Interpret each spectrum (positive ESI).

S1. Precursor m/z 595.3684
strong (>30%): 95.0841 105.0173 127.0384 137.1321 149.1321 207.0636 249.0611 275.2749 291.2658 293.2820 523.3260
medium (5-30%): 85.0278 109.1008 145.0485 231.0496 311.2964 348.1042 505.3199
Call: Likely formula C29H54O12 ([M+H]+, ion C29H55O12+). A better scan would help confirm this. Retention 4.0 min.
Fragment ions: 523.3260: C29H47O8+ loss of H8O4; 293.2820: C20H37O+; 291.2658: C20H35O+; 231.0496: C9H11O7+; 207.0636: C11H11O4+; 149.1321: C11H17+; 145.0485: C6H9O4+; 137.1321: C10H17+; 127.0384: C6H7O3+; 109.1008: C8H13+; 105.0173: C3H5O4+; 95.0841: C7H11+; 85.0278: C4H5O2+

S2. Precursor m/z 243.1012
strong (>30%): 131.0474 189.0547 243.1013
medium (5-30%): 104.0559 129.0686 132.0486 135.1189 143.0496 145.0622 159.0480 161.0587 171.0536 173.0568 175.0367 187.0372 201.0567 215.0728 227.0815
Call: The ion is C15H15O3+. A better scan would help confirm this. Retention 4.0 min.
Fragment ions: 243.1013: C15H15O3+ precursor; 189.0547: C11H9O3+ loss of C4H6; 187.0372: C11H7O3+ loss of C4H8; 161.0587: C10H9O2+ loss of C5H6O; 131.0474: C9H7O+; 129.0686: C10H9+
Possible structures (probability): Auraptenol, C=C(C)C(O)Cc1c(OC)ccc2ccc(=O)oc12 as [M+H-H2O]+ 0.11; Meranzin, COc1ccc2ccc(=O)oc2c1CC(O)C(C)(C)O as [M+H-2H2O]+ 0.06; 8-(2,3-dihydroxypentyl)-7-methoxychromen-2-one, CCC(O)C(O)Cc1c(OC)ccc2ccc(=O)oc12 as [M+H-2H2O]+ 0.03; Micromarin F, COc1ccc2ccc(=O)oc2c1CC=C(C)CO as [M+H-H2O]+ 0.03; something else 0.77

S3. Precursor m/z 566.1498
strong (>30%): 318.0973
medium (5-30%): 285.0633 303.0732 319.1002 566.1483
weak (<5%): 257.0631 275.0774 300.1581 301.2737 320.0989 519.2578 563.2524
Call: Likely formula C25H27NO14 ([M+H]+, ion C25H28NO14+). Retention 4.0 min.
Fragment ions: 566.1483: C25H28NO14+ precursor; 318.0973: C16H16NO6+; 303.0732: C15H13NO6+•; 300.1581: C18H22NO3+

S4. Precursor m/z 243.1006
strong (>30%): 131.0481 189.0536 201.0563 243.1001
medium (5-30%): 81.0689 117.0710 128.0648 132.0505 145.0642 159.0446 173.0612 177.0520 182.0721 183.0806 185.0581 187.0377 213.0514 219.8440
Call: The ion is C15H15O3+. A better scan would help confirm this. Retention 4.0 min.
Fragment ions: 243.1001: C15H15O3+ precursor; 189.0536: C11H9O3+ loss of C4H6; 187.0377: C11H7O3+ loss of C4H8; 185.0581: C12H9O2+ loss of C3H6O; 183.0806: C13H11O+ loss of C2H4O2; 145.0642: C10H9O+ loss of C5H6O2; 131.0481: C9H7O+; 81.0689: C6H9+
Possible structures (probability): Auraptenol, C=C(C)C(O)Cc1c(OC)ccc2ccc(=O)oc12 as [M+H-H2O]+ 0.11; Meranzin, COc1ccc2ccc(=O)oc2c1CC(O)C(C)(C)O as [M+H-2H2O]+ 0.06; 8-(2,3-dihydroxypentyl)-7-methoxychromen-2-one, CCC(O)C(O)Cc1c(OC)ccc2ccc(=O)oc12 as [M+H-2H2O]+ 0.03; Micromarin F, COc1ccc2ccc(=O)oc2c1CC=C(C)CO as [M+H-H2O]+ 0.03; something else 0.77

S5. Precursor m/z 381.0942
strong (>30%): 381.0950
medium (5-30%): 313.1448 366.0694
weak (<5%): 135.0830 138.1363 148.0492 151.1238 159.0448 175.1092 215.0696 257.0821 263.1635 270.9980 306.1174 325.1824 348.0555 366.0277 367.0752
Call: Ion formula probably C19H18NaO7+. Retention 4.0 min.

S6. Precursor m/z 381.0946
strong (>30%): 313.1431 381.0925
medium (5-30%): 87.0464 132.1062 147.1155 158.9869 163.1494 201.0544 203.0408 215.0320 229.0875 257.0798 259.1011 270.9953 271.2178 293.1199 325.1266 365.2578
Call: Ion formula probably C19H18NaO7+. A better scan would help confirm this. Retention 4.1 min.

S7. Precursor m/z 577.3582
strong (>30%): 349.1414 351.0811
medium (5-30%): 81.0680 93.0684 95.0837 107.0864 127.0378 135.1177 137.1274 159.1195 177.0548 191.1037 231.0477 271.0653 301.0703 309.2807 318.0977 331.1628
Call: The ion is C29H53O11+. Another ion of the same compound would help confirm this. Some main peaks are unassigned, so the spectrum may be mixed. Retention 4.1 min.

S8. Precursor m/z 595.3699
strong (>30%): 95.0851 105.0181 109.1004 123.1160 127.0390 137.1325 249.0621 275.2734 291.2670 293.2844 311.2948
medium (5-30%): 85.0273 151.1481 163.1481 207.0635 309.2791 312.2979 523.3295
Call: Likely formula C29H54O12 ([M+H]+, ion C29H55O12+). Retention 4.1 min.
Fragment ions: 311.2948: C20H39O2+; 309.2791: C20H37O2+; 291.2670: C20H35O+; 275.2734: C20H35+; 207.0635: C11H11O4+; 163.1481: C12H19+; 151.1481: C11H19+; 137.1325: C10H17+; 127.0390: C6H7O3+; 123.1160: C9H15+; 109.1004: C8H13+; 105.0181: C3H5O4+; 95.0851: C7H11+; 85.0273: C4H5O2+

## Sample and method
Source: Citrus sinensis
Mass spectrometer: maXis 4G
Study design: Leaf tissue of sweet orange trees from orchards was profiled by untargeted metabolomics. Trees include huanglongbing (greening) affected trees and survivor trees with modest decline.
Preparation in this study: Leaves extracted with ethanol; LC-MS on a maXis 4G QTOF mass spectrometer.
Material: leaf
Method: maXis 4G LC-MS
Extract: ethanol
Study: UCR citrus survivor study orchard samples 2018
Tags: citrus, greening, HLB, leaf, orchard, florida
